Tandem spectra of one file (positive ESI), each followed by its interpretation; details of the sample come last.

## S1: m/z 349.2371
81.070:131[C6H9+] 93.070:67[C7H9+] 95.086:125[C7H11+] 105.070:77[C8H9+] 107.086:169[C8H11+] 119.086:77[C9H11+] 121.101:146[C9H13+] 131.086:67[C10H11+] 133.102:219[C10H13+] 135.080:67[C9H11O+] 145.101:145[C11H13+] 147.117:260[C11H15+] 149.096:134[C10H13O+] 159.117:180[C12H15+ (C9H18O4 lost)] 161.132:64[C12H17+ (C9H16O4 lost)] 163.112:117[C11H15O+ (C10H18O3 lost)] 173.133:150[C13H17+ (C8H16O4 lost)] 183.117:71[C14H15+ (C7H18O4 lost)] 185.131:115 243.175:77[C17H23O+ (C4H10O3 lost)] 277.195:117[C21H25+ (H8O4 lost)] 285.186:174[C19H25O2+ (C2H8O2 lost)] 295.206:184[C21H27O+ (3 H2O lost)] 303.196:144[C19H27O3+ (C2H6O lost)] 313.216:167[C21H29O2+ (2 H2O lost)] 331.190:219 331.226:107[C21H31O3+ (H2O lost)] 349.238:999[C21H33O4+ precursor]
-> Tentatively Alfadolone, CC12CC(=O)C3C(CCC4CC(O)CCC43C)C1CCC2C(=O)CO (C21H32O4, [M+H]+). Retention 3.6 min.
Ranked candidates for C21H32O4 [M+H]+: Alfadolone, CC12CC(=O)C3C(CCC4CC(O)CCC43C)C1CCC2C(=O)CO 59%; CC(=O)C1(O)CCC2C3CCC4CC(O)CCC4(C)C3C(=O)CC21C 15%; CC(=O)C1CCC2C3CCC4CC(O)C(O)CC4(C)C3C(=O)CC12C 7%; C#CC1(O)CCC2C3C(O)CC4CC(O)CCC4(C)C3C(O)CC21C 6%; something else 13%

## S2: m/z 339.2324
83.086:74[C6H11+] 105.070:115[C8H9+] 107.085:163[C8H11+] 126.092:123 133.065:71[C9H9O+] 143.086:85[C11H11+ (C12H20O2 lost)] 145.100:70[C11H13+ (C12H18O2 lost)] 153.091:900[C9H13O2+ (C14H18 lost)] 154.096:74 157.101:136[C12H13+ (C11H18O2 lost)] 161.095:83[C11H13O+ (C12H18O lost)] 171.117:109[C13H15+ (C10H16O2 lost)] 185.133:97[C14H17+ (C9H14O2 lost)] 191.056:135 195.116:102[C15H15+ (C8H16O2 lost)] 197.133:84[C15H17+ (C8H14O2 lost)] 215.107:130[C14H15O2+ (C9H16 lost)] 231.138:106[C15H19O2+ (C8H12 lost)] 239.145:81 256.887:71 257.151:149 275.126:91 279.210:96 293.139:283 303.199:75 321.180:77 321.220:153[C23H29O+ (H2O lost)] 339.232:999[C23H31O2+ precursor]
-> Best ion formula, uncertain: C23H31O2+. Retention 3.6 min.

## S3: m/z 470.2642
55.055:34 83.086:152[C6H11+] 124.076:24 126.091:164[C7H12NO+] 134.097:22 152.071:69[C8H10NO2+] 159.116:27 166.087:332[C9H12NO2+] 178.086:36 180.102:100[C10H14NO2+] 285.159:109[C17H21N2O2+ (C9H15NO3 lost)] 301.155:244[C17H21N2O3+ (C9H15NO2 lost)] 344.172:36 345.144:91[C18H21N2O5+ (C8H15N lost)] 345.181:999[C19H25N2O4+ (C7H11NO lost)] 346.186:126 470.265:744[C26H36N3O5+ precursor]
-> Best ion formula, uncertain: C26H36N3O5+. May be an in-source fragment. Retention 3.6 min.

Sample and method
Species: Rattus norvegicus
Acquired on: Q Exactive
Preparation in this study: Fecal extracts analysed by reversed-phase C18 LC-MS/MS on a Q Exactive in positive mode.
Treatment: control diet
Setting: chronic disruption of rhythms
Material: feces
Study: ONR Primary - Rat - fecal
Keywords: ONR, Stool, metabolomics, sleep, GNPS
MassIVE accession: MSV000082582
